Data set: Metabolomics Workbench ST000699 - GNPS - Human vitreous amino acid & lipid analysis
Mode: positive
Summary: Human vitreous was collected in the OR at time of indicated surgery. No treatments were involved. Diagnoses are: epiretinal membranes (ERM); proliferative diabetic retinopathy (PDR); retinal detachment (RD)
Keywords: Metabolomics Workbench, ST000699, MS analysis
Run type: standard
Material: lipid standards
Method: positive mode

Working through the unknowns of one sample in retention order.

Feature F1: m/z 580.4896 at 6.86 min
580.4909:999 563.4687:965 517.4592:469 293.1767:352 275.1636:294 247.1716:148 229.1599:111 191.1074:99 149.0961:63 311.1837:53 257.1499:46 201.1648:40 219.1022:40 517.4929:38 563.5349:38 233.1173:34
Likely formula C35H62O5 ([M+NH4]+, ion C35H66NO5+). Confidence 0.89.
Peaks:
m/z 580.4909 precursor
m/z 563.4687 C35H63O5+ (NH3 lost)
m/z 275.1636 C17H23O3+
m/z 229.1599 C16H21O+
m/z 219.1022 C13H15O3+
m/z 201.1648 C15H21+
m/z 191.1074 C12H15O2+
m/z 149.0961 C10H13O+

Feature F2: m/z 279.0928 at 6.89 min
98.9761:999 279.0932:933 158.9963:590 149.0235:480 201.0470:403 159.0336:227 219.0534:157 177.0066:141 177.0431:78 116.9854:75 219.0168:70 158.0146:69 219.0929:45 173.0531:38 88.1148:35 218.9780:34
Ion formula C18H16OP+; adduct and structure open. Some main peaks are unassigned, so the spectrum may be mixed.

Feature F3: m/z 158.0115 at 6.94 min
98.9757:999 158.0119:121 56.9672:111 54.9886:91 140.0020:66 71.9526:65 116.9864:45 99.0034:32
Reads as inorganic or metal-containing ion. Confidence 0.80.

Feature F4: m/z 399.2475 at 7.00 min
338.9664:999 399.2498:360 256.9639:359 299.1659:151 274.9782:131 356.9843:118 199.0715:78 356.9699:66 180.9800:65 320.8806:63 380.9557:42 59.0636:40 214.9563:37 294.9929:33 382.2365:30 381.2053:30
Best ion formula, uncertain: C18H40O7P+. Some main peaks are unassigned, so the spectrum may be mixed.

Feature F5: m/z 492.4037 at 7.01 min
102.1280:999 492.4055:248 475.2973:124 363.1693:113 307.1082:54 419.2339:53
Low-mass fragments fit 102.1280 C6H16N+. Ranked ion formulas (unconfirmed): C30H54NO4+, score 0.09.

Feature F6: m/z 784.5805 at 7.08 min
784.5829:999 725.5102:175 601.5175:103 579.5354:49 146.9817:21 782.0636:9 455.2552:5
Best ion formula, uncertain: C42H84NNaO8P+. Confidence 0.63.
Peaks:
m/z 784.5829 precursor
m/z 725.5102 C39H75NaO8P+ (C3H9N lost)
m/z 146.9817 C2H5NaO4P+

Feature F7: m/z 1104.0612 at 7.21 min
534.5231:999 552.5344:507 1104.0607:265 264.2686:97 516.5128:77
Best ion formula, uncertain: C70H139N2O6+. Some main peaks are unassigned, so the spectrum may be mixed.

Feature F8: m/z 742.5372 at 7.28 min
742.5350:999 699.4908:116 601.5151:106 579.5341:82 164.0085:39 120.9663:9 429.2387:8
Tentatively the lipid PE 34:0 (C39H78NO8P, [M+Na]+). Confidence 0.66.
Peaks:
m/z 742.5350 precursor
m/z 699.4908 C37H73NaO8P+ (C2H5N lost)
m/z 601.5151 C37H70NaO4+
m/z 429.2387 C20H39NaO6P+
m/z 164.0085 C2H8NNaO4P+

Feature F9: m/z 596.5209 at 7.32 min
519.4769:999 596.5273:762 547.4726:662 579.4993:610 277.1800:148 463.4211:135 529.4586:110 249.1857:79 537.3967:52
Best ion formula, uncertain: C36H70NO5+. Confidence 0.62.
Peaks:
m/z 596.5273 precursor
m/z 579.4993 C36H67O5+ (NH3 lost)
m/z 547.4726 C35H63O4+ (CH7NO lost)
m/z 519.4769 C34H63O3+ (C2H7NO2 lost)
m/z 277.1800 C17H25O3+
m/z 249.1857 C16H25O2+

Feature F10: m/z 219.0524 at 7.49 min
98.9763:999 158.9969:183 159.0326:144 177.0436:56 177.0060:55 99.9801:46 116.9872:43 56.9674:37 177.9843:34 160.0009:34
Reads as metal adduct ion. Confidence 0.60.

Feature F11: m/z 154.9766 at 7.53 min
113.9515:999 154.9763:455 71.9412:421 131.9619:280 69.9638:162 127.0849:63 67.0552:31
Reads as inorganic or metal-containing ion. Confidence 0.80.

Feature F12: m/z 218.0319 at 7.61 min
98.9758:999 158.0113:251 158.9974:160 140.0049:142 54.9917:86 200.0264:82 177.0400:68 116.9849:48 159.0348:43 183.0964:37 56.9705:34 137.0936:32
Likely calcium adduct ion: CaC6H12NO5+. Confidence 0.62.

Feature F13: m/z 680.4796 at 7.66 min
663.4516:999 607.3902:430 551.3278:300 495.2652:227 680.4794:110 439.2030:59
[M+NH4]+ of C42H63O4P; probably Tris(2,4-di-tert-butylphenyl)phosphate, CC(C)(C)c1ccc(OP(=O)(Oc2ccc(C(C)(C)C)cc2C(C)(C)C)Oc2ccc(C(C)(C)C)cc2C(C)(C)C)c(C(C)(C)C)c1 or a near isomer. Confidence 0.78.
Peaks:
m/z 680.4794 precursor
m/z 663.4516 C42H64O4P+ (NH3 lost)
m/z 607.3902 C38H56O4P+ (C4H11N lost)
m/z 551.3278 C34H48O4P+
m/z 495.2652 C30H40O4P+
m/z 439.2030 C26H32O4P+
Candidates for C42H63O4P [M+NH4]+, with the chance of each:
Tris(2,4-di-tert-butylphenyl)phosphate, CC(C)(C)c1ccc(OP(=O)(Oc2ccc(C(C)(C)C)cc2C(C)(C)C)Oc2ccc(C(C)(C)C)cc2C(C)(C)C)c(C(C)(C)C)c1 (0.44)
tris(3,5-ditert-butylphenyl) phosphate, CC(C)(C)c1cc(OP(=O)(Oc2cc(C(C)(C)C)cc(C(C)(C)C)c2)Oc2cc(C(C)(C)C)cc(C(C)(C)C)c2)cc(C(C)(C)C)c1 (0.04)
something else (0.52)

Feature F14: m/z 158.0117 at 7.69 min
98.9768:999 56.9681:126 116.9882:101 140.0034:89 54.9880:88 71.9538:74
Reads as inorganic or metal-containing ion. Confidence 0.80.

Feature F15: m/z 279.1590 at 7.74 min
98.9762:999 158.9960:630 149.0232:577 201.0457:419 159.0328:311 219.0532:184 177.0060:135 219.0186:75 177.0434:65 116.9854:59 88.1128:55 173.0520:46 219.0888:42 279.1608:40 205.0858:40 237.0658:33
Likely calcium adduct ion: CaC10H27N2O4+. Confidence 0.73.

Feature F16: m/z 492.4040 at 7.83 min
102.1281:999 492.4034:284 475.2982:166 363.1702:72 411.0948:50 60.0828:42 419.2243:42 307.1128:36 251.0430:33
Low-mass fragments fit 102.1281 C6H16N+. Ranked ion formulas (unconfirmed): C30H54NO4+, score 0.33.

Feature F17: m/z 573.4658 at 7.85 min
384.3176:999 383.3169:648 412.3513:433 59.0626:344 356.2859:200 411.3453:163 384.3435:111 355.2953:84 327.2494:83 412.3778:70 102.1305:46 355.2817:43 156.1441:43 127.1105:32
Best ion formula, uncertain: C35H66KO3+. This ion alone may not settle the call.

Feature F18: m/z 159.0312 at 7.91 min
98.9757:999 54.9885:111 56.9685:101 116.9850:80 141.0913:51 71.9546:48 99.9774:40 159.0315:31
Reads as inorganic or metal-containing ion. Confidence 0.80.

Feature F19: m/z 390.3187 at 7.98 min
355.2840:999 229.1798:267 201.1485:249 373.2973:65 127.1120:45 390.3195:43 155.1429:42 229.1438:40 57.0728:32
Best ion formula, uncertain: C21H44NO5+.
Peaks:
m/z 390.3195 precursor
m/z 355.2840 C21H39O4+ (H2O + NH3 lost)
m/z 229.1798 C13H25O3+
m/z 201.1485 C11H21O3+
m/z 155.1429 C10H19O+
m/z 127.1120 C8H15O+

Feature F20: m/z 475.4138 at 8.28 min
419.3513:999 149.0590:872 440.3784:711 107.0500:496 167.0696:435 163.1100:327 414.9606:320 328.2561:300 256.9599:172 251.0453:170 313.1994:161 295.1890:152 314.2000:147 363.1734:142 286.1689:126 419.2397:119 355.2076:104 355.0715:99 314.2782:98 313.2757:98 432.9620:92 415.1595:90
Ion formula C31H55O3+; adduct and structure open. This scan alone may not settle the call.

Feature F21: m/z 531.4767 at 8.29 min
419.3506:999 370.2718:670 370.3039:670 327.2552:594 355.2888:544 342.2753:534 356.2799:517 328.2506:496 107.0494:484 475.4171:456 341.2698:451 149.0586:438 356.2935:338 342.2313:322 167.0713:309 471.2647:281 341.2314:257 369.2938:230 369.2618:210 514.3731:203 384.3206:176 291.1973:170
Best ion formula, uncertain: C35H63O3+. This scan alone may not settle the call.

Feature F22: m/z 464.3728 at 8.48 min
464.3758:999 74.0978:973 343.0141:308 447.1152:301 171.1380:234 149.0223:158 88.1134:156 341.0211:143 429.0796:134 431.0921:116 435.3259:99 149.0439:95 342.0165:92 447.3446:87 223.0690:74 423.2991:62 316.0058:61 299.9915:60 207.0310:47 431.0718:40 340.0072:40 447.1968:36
Best ion formula, uncertain: C28H50NO4+.
